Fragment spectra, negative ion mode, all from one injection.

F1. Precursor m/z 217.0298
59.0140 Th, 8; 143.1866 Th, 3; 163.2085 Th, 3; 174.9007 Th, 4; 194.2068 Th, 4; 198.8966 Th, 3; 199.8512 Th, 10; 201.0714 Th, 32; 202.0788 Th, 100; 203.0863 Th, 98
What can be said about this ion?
Likely inorganic or metal-containing ion. A better scan would help confirm this. RT 204 s. Collision energy 40.

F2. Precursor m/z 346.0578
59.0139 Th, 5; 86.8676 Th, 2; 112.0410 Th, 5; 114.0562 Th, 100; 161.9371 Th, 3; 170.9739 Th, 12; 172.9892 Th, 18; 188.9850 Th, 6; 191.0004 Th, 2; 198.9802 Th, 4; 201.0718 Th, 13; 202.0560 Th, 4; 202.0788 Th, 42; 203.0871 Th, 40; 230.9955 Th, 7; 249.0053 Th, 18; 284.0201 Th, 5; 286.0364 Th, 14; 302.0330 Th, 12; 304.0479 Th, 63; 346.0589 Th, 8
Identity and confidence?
Precursor loses C2H2O to 304.0479, C2H4O2 to 286.0364. Fragments with one fitting formula: 114.0562 C5H8NO2-, 59.0139 C2H3O2-. Formula candidates: C14H12ClF3N3O2- (68% of fragment height). RT 191 s. Collision energy 40.

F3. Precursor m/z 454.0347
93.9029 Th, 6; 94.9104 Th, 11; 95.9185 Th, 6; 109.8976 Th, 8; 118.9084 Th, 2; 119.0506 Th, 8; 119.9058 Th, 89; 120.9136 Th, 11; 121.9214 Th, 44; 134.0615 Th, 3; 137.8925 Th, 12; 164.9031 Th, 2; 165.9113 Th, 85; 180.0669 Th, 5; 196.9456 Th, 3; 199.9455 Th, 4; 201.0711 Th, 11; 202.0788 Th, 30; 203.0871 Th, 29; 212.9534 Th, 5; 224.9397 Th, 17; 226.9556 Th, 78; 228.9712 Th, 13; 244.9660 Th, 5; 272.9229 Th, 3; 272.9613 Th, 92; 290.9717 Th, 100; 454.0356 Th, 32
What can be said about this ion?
Likely inorganic or metal-containing ion. RT 196 s. Collision energy 40.

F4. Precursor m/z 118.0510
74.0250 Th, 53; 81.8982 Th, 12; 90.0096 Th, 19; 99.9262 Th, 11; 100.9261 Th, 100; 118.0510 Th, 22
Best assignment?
The ion is C4H8NO3-. RT 197 s. Collision energy 25.

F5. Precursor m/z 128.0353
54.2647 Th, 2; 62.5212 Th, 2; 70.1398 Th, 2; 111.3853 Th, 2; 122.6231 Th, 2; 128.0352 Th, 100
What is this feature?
Tentative composition C5H6NO3-. This ion alone may not settle the call. RT 193 s. Collision energy 20.

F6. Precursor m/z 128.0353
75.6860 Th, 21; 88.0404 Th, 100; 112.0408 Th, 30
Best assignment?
The ion is C5H6NO3-. RT 205 s. Collision energy 40.
Chance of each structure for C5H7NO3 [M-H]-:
dimethadione, CC1(C)OC(=O)N=C1O, p=10%
not listed, p=90%

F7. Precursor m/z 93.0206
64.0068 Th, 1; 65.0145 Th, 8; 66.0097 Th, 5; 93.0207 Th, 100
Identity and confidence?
Likely formula C3H2N4 ([M-H]-, ion C3HN4-). The spectrum may be mixed. RT 206 s. Collision energy 40.

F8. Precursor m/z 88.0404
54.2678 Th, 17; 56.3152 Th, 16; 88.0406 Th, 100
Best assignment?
The ion is C3H6NO2-. A better scan would help confirm this. The spectrum may be mixed. RT 205 s. Collision energy 40.

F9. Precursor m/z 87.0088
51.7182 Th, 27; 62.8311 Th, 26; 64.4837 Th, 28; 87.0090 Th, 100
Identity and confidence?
Tentative composition C3H3O3-. This ion alone may not settle the call. RT 205 s. Collision energy 20.

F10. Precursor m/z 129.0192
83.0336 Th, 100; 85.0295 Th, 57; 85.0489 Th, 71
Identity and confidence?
The ion is C5H5O4-. RT 207 s. Collision energy 50.

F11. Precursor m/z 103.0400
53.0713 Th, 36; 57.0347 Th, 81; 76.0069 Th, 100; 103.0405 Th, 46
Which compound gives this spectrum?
The ion is C4H7O3-. RT 200 s. Collision energy 40.

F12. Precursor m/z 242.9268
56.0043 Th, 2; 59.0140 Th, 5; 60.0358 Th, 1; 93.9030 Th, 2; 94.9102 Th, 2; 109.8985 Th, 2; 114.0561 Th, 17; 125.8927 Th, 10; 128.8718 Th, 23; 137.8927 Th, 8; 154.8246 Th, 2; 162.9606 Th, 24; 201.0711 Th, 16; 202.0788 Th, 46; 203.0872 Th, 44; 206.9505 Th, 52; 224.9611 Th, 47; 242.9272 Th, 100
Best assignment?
Precursor loses HCl to 206.9505, HPO3 to 162.9606. RT 190 s. Collision energy 40.

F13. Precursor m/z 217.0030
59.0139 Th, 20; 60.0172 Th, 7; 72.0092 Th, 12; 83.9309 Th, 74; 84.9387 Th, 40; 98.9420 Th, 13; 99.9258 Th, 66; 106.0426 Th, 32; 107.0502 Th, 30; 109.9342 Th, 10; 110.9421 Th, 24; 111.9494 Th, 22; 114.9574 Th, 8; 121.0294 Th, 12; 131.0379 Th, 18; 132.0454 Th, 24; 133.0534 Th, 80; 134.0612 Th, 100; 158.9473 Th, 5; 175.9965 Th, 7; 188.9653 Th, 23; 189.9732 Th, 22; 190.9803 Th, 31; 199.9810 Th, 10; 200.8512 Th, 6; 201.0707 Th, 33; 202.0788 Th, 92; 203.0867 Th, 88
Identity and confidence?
Fragments with one fitting formula: 72.0092 C2H2NO2-, 59.0139 C2H3O2-. RT 197 s. Collision energy 40.

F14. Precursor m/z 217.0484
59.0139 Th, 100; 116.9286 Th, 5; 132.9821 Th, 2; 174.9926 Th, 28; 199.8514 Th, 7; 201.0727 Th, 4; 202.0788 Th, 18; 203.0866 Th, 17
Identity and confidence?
Tentatively Mannitol, OCC(O)C(O)C(O)C(O)CO or a related isomer (C6H14O6, [M+Cl]-). The spectrum may be mixed. RT 199 s. Collision energy 40.
Chance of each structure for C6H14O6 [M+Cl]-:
Mannitol, OCC(O)C(O)C(O)C(O)CO, p=22%
not listed, p=78%
Assigned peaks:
59.0139 C2H3O2- loss of C4H11ClO4

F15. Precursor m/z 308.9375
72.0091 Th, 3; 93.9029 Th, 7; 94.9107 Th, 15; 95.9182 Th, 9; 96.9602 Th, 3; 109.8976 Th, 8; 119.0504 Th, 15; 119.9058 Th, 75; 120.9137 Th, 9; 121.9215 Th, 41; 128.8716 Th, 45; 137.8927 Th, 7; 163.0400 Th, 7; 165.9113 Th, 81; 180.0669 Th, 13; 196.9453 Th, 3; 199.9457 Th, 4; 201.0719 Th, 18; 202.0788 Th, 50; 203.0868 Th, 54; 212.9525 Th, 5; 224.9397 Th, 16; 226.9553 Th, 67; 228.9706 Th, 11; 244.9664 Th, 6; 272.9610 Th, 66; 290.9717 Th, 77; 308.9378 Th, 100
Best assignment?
Likely inorganic or metal-containing ion. RT 196 s. Collision energy 40.

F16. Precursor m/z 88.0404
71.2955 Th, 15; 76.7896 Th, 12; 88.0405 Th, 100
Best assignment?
Tentative composition C3H6NO2-. May be an in-source fragment. RT 194 s. Collision energy 40.

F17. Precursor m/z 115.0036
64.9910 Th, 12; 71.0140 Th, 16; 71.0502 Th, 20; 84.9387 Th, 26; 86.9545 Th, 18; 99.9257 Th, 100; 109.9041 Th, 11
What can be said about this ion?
Likely formula C4H4O4 ([M-H]-, ion C4H3O4-). RT 196 s. Collision energy 10.

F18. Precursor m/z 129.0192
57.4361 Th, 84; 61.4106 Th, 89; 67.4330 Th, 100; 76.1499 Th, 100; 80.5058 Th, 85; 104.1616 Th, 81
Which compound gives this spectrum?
The ion is C5H5O4-. A better scan would help confirm this. Much of the strong signal is not assigned to this ion. The spectrum may be mixed. RT 194 s. Collision energy 50.

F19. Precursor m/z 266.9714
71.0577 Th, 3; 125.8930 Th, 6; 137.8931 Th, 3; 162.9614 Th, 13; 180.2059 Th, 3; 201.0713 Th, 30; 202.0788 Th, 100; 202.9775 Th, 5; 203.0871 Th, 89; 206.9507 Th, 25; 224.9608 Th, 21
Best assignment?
Precursor loses C2H2O to 224.9608, C2H4O2 to 206.9507. RT 194 s. Collision energy 40.

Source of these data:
Acquired on: Thermo Orbitrap Exploris 120
Sample: run type: pooled QC; material: Colon; chromatography: HILIC; Atlantis Premier BEH Z-HILIC Column (2.1 × 100 mm, 1.7 μm)
Study: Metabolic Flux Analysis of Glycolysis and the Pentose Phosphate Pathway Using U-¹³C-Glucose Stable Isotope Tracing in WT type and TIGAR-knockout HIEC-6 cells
